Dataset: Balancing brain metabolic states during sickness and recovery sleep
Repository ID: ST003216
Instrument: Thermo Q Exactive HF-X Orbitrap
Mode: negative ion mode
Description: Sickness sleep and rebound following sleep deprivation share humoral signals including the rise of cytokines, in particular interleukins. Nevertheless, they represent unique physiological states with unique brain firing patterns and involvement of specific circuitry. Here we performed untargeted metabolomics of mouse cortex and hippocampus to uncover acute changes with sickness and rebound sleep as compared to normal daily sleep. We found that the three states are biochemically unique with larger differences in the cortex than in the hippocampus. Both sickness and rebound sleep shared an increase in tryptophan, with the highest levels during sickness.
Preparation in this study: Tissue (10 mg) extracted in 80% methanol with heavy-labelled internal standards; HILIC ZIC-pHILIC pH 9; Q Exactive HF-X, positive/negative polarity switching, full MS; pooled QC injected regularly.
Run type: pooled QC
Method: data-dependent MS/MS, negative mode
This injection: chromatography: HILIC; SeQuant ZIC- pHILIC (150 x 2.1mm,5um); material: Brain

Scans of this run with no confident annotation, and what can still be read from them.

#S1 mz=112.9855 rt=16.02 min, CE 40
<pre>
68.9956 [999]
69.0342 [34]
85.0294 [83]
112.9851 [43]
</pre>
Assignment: [M-H]- of C2HF3O2; a weak lead is Trifluoroacetic acid, O=C(O)C(F)(F)F or something close to it. Likely class: Carboxylic acids and derivatives. (p = 0.52).
Possible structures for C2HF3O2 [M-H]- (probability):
- Trifluoroacetic acid, O=C(O)C(F)(F)F 0.49
- something else 0.51
Assigned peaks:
- 68.9956 = CF3- loss of CO2
- 112.9851 = precursor

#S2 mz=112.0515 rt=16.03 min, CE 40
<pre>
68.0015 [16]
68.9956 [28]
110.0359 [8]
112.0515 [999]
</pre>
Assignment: Ion formula C4H6N3O-; adduct and structure open.

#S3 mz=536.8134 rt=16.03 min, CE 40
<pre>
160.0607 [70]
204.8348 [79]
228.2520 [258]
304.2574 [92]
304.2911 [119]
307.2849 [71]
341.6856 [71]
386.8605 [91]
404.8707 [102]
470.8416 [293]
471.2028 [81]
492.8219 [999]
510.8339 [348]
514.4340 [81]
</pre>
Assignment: Reads as inorganic or metal-containing ion. (p = 0.80)

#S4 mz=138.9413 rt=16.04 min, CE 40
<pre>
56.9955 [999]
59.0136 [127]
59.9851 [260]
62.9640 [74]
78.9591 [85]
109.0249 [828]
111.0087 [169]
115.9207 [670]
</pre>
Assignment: Formula: undetermined. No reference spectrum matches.

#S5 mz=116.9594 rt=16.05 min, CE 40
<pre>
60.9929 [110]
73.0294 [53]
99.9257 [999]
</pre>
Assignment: Reads as inorganic or metal-containing ion. (p = 0.80) The spectrum may be mixed.

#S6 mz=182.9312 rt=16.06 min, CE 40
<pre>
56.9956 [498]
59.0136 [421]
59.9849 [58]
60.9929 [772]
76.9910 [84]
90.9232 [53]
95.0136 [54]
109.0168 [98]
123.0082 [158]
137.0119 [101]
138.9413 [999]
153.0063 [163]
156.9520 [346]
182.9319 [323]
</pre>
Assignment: Losses from the precursor: CO2 to 138.9413. Formula: undetermined. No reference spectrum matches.

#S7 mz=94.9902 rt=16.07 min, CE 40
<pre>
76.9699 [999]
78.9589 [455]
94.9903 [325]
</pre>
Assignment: Tentative composition CH4O3P-. The spectrum may be mixed.

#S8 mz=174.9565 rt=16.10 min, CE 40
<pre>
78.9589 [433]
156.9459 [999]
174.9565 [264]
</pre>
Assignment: Likely Medronic acid, O=P(O)(O)CP(=O)(O)O (CH6O6P2, [M-H]-). (p = 0.81).
Possible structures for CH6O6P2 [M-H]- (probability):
- Medronic acid, O=P(O)(O)CP(=O)(O)O 0.81
- something else 0.19
Assigned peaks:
- 78.9589 = O3P- metaphosphate
- 156.9459 = CH3O5P2- loss of H2O
- 174.9565 = precursor
